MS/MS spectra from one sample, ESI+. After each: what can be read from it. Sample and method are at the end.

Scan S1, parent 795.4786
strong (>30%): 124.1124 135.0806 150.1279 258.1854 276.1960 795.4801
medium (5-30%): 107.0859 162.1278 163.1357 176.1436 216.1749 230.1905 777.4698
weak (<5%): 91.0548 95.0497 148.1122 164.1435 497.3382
Losses from the precursor: H2O to 777.4698. By mass alone: 162.1278 C11H16N+, 150.1279 C10H16N+, 135.0806 C9H11O+, 124.1124 C8H14N+, 107.0859 C8H11+. Formula: undetermined. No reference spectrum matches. RT = 7.0 min

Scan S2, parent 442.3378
strong (>30%): 117.0914 [C6H13O2+] 175.1332 [C9H19O3+]
medium (5-30%): 99.0809 [C6H11O+] 107.0858 [C8H11+] 115.0757 [C6H11O2+] 119.0859 [C9H11+] 233.1750 [C12H25O4+] 251.1856 [C12H27O5+] 343.1915 361.1637 361.2004 389.1525 389.1997 406.2166 407.1626 407.2078 425.3105
weak (<5%): 93.0703 [C7H9+]
[M+NH4]+ of C21H44O8; best candidate, uncertain: PPG (7), CC(O)COC(C)COC(C)COC(C)COC(C)COC(C)COC(C)CO. Estimated probability 0.70. RT = 7.0 min.
Structure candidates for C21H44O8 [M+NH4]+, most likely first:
- PPG (7), CC(O)COC(C)COC(C)COC(C)COC(C)COC(C)COC(C)CO, p=70%
- CC(O)COCC(C)OCC(C)OCC(C)OCC(C)OCC(C)OCC(C)O, p=4%
- none of these, p=26%

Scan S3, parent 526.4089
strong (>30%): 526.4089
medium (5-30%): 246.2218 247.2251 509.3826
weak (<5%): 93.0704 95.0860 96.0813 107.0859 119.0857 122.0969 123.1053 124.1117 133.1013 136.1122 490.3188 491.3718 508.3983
Ion formula probably C33H53N2O3+. What was isolated is the M+1 isotope of that ion. RT = 7.1 min

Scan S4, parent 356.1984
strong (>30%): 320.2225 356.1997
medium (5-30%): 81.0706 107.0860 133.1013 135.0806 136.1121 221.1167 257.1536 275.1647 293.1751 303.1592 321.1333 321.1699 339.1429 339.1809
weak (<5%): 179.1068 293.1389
Losses from the precursor: HCl to 320.2225. By mass alone: 136.1121 C9H14N+, 135.0806 C9H11O+, 107.0860 C8H11+, 81.0706 C6H9+. Formula: undetermined. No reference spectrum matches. RT = 7.1 min

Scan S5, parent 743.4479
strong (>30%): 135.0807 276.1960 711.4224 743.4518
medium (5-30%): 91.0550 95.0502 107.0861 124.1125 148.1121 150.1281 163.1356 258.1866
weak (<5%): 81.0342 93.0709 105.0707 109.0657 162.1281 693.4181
Losses from the precursor: CH4O to 711.4224. By mass alone: 150.1281 C10H16N+, 148.1121 C10H14N+, 135.0807 C9H11O+, 124.1125 C8H14N+, 107.0861 C8H11+, 105.0707 C8H9+, 91.0550 C7H7+. Candidate ion formulas, none certain: C41H63N2O10+ (score 0.23, explains 91%). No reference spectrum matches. RT = 7.2 min

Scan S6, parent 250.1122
strong (>30%): 182.0497 [C6H8N5S+] 250.1123 [precursor]
medium (5-30%): 194.0497 [C7H8N5S+]
weak (<5%): 105.0704 119.0858 133.1013 134.0464 [C5H4N5+] 145.1014 147.1168 165.0232 232.1001 232.1376 232.1712 233.1180
[M+H]+ of C11H15N5S; best candidate, uncertain: N-(3-methylbut-2-enyl)-2-methylsulfanyl-7H-purin-6-amine, CSc1nc(NCC=C(C)C)c2[nH]cnc2n1. Estimated probability 0.60. RT = 7.2 min.
Structure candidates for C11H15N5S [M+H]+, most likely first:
- N-(3-methylbut-2-enyl)-2-methylsulfanyl-7H-purin-6-amine, CSc1nc(NCC=C(C)C)c2[nH]cnc2n1, p=60%
- none of these, p=40%

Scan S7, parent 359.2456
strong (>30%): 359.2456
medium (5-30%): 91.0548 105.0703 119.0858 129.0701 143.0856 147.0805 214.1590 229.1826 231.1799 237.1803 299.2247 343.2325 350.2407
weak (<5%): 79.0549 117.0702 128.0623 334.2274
Losses from the precursor: C2H4O2 to 299.2247. By mass alone: 147.0805 C10H11O+, 143.0856 C11H11+, 129.0701 C10H9+, 119.0858 C9H11+, 117.0702 C9H9+, 105.0703 C8H9+, 91.0548 C7H7+, 79.0549 C6H7+. Formula: undetermined. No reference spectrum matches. RT = 7.2 min

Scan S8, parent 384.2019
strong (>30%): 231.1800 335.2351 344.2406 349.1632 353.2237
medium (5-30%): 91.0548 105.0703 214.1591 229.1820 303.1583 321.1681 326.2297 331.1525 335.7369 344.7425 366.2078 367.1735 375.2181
Ion formula C19H30NO7+; adduct and structure open. A better scan would help confirm this. RT = 7.2 min

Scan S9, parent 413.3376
strong (>30%): 76.0400 [C2H6NO2+] 118.0866 [C5H12NO2+] 296.2585 [C18H34NO2+]
medium (5-30%): 81.0705 [C6H9+] 95.0861 [C7H11+] 109.1016 [C8H13+] 413.3368 [precursor]
weak (<5%): 79.0549 83.0861 [C6H11+] 91.0549 93.0704 97.1017 107.0861 123.1171 [C9H15+] 361.2215 373.2436 378.1607 391.2306
Likely formula C23H44N2O4 ([M+H]+, ion C23H45N2O4+). Estimated probability 0.85. RT = 7.2 min

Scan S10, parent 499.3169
strong (>30%): 108.0812 [C7H10N+] 127.0393 [C6H7O3+] 145.0497 [C6H9O4+]
medium (5-30%): 79.0549 [C6H7+] 81.0707 [C6H9+] 87.0082 [C3H3O3+] 93.0705 [C7H9+] 95.0861 [C7H11+] 105.0704 [C8H9+] 107.0860 [C8H11+] 119.0858 [C9H11+] 124.1126 [C8H14N+] 133.1014 145.1015 176.0707 [C10H10NO2+] 194.0813 [C10H12NO3+] 223.0635 [C14H9NO2+•] 265.0750 [C16H11NO3+•]
Ion formula probably C29H43N2O5+. A better scan would help confirm this. Estimated probability 0.79. RT = 7.3 min

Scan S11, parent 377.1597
strong (>30%): 81.0706 [C6H9+] 137.0599 [C8H9O2+] 359.1492 [C20H23O6+] 359.2469
medium (5-30%): 79.0549 [C6H7+] 91.0548 [C7H7+] 107.0496 [C7H7O+] 109.0652 [C7H9O+] 119.0496 [C8H7O+] 135.0806 [C9H11O+] 155.0706 [C8H11O3+] 203.0704 [C12H11O3+] 205.0859 [C12H13O3+] 329.1388 [C19H21O5+] 331.1565 341.1407 [C20H21O5+] 359.7491 377.1587 [precursor]
Ion formula C20H25O7+; adduct and structure open. Estimated probability 1.00. RT = 7.3 min

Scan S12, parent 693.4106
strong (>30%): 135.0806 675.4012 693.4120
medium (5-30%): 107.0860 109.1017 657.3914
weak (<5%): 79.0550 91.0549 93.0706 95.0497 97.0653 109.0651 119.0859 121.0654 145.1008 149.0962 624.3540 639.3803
Losses from the precursor: H2O to 675.4012, 2 H2O to 657.3914. Candidate ion formulas, none certain: C40H57N2O8+ (score 0.70, explains 96%); C32H61N4O10S+ (score 0.28, explains 96%). If right, neutral C40H56N2O8, [M+H]+. If C40H57N2O8+: main product ions: 675.4012 C40H55N2O7+, 657.3914 C40H53N2O6+, 135.0806 C9H11O+, 121.0654 C8H9O+, 119.0859 C9H11+, 109.1017 C8H13+, 107.0860 C8H11+, 97.0653 C6H9O+, 95.0497 C6H7O+, 93.0706 C7H9+, 91.0549 C7H7+. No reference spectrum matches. RT = 7.3 min

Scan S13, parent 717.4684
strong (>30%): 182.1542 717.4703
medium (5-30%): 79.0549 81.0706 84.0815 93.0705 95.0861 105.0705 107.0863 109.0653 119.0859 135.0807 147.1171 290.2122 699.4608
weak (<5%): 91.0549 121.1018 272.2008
Losses from the precursor: H2O to 699.4608. Candidate ion formulas, none certain: C40H65N2O9+ (score 0.69, explains 96%). If right, neutral C40H64N2O9, [M+H]+. If C40H65N2O9+: assigned ions: 699.4608 C40H63N2O8+, 290.2122 C18H28NO2+, 182.1542 C11H20NO+, 147.1171 C11H15+, 135.0807 C9H11O+, 121.1018 C9H13+, 119.0859 C9H11+, 109.0653 C7H9O+, 107.0863 C8H11+, 105.0705 C8H9+, 95.0861 C7H11+, 93.0705 C7H9+, 91.0549 C7H7+, 84.0815 C5H10N+, 81.0706 C6H9+, 79.0549 C6H7+. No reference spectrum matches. RT = 7.3 min

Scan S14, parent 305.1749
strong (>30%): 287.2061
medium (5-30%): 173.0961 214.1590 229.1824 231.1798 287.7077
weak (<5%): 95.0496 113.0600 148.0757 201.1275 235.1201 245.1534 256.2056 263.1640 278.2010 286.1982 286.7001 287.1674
Ion formula probably C18H25O4+. Some main peaks are unassigned, so the spectrum may be mixed. RT = 7.3 min

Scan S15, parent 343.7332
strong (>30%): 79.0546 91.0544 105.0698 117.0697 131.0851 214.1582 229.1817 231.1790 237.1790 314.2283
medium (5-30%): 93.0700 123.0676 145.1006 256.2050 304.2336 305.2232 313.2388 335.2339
By mass alone: 105.0698 C8H9+, 93.0700 C7H9+, 91.0544 C7H7+, 79.0546 C6H7+. Formula: undetermined. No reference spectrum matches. RT = 7.4 min

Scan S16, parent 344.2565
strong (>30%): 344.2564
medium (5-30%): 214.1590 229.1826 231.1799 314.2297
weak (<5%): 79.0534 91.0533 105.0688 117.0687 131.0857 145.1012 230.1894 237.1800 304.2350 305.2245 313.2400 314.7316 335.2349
By mass alone: 131.0857 C10H11+. Formula: undetermined. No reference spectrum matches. RT = 7.5 min

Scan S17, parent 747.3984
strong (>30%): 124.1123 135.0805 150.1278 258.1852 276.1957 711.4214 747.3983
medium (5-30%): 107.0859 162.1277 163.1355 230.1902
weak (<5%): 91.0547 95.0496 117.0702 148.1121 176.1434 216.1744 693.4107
By mass alone: 150.1278 C10H16N+, 148.1121 C10H14N+, 135.0805 C9H11O+, 124.1123 C8H14N+, 107.0859 C8H11+. Formula: undetermined. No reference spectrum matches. RT = 7.5 min

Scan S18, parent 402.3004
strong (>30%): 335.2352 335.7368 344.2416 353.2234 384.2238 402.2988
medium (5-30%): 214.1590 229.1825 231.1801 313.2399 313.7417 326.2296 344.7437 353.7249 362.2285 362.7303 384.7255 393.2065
Formula: undetermined. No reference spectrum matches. RT = 7.6 min

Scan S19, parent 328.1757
strong (>30%): 121.0650 [C8H9O+] 151.1117 [C10H15O+] 179.1066 [C11H15O2+] 203.1066 [C13H15O2+] 221.1171 [C13H17O3+] 253.1433 309.2191 309.7209 310.2265
medium (5-30%): 109.1015 [C8H13+] 133.1013 161.0960 [C11H13O+] 175.1118 [C12H15O+] 193.1223 [C12H17O2+] 239.1275 278.1386 301.2214 310.7286
Ion formula probably C16H26NO6+. Estimated probability 0.65. RT = 7.6 min

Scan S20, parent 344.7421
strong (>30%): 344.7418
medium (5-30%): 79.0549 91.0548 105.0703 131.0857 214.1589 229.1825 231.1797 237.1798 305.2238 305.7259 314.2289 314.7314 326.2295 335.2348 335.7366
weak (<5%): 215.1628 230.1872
Losses from the precursor: CH2O to 314.7314. By mass alone: 131.0857 C10H11+, 105.0703 C8H9+, 91.0548 C7H7+, 79.0549 C6H7+. Formula: undetermined. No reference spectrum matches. RT = 7.6 min

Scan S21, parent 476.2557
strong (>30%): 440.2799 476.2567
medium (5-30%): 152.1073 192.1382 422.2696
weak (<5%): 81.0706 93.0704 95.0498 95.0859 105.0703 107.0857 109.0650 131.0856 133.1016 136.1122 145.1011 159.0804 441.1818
Losses from the precursor: HCl to 440.2799. By mass alone: 152.1073 C9H14NO+, 131.0856 C10H11+, 109.0650 C7H9O+, 93.0704 C7H9+. Formula: undetermined. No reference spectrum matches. RT = 7.6 min

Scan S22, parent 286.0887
strong (>30%): 194.0496 250.1121 [C11H16N5S+]
medium (5-30%): 182.0496
weak (<5%): 165.0229 231.0696 248.0966
Likely formula C11H16ClN5S ([M+H]+, ion C11H17ClN5S+). Estimated probability 0.74. RT = 7.6 min

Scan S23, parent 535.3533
strong (>30%): 491.3635 [C32H47N2O2+] 535.3535 [precursor]
medium (5-30%): 214.1591 [C15H20N+] 229.1826 [C16H23N+•] 256.2059 [C18H26N+]
weak (<5%): 215.1667 216.1748 228.1746 230.1906 324.2687 [C23H34N+]
Ion formula probably C33H47N2O4+. Estimated probability 0.85. RT = 7.7 min

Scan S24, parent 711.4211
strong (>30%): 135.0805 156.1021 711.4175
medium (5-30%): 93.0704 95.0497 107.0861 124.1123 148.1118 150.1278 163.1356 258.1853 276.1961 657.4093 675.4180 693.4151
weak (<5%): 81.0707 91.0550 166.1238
By mass alone: 156.1021 C8H14NO2+, 150.1278 C10H16N+, 135.0805 C9H11O+, 124.1123 C8H14N+, 107.0861 C8H11+, 95.0497 C6H7O+, 93.0704 C7H9+, 91.0550 C7H7+, 81.0707 C6H9+. Candidate ion formulas, none certain: C40H59N2O9+ (score 0.13, explains 84%). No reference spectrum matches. RT = 7.7 min

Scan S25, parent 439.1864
strong (>30%): 150.0915 [C9H12NO+]
medium (5-30%): 242.0812 [C14H12NO3+] 284.0918 [C16H14NO4+] 302.1023 379.1654 [C22H23N2O4+] 397.1761 [C22H25N2O5+]
weak (<5%): 79.0550 81.0706 [C6H9+] 93.0705 95.0498 105.0702 107.0860 [C8H11+] 109.0652 [C7H9O+] 119.0858 [C9H11+] 123.0810 145.1015 230.0815 [C13H12NO3+] 263.2065
Ion formula probably C24H27N2O6+. Estimated probability 0.75. RT = 7.7 min

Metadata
Source given for the study: environmental samples
MS platform: Q Exactive
Preparation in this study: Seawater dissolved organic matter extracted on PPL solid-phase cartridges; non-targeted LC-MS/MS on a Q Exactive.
Extract: PPL solid-phase extraction
Material: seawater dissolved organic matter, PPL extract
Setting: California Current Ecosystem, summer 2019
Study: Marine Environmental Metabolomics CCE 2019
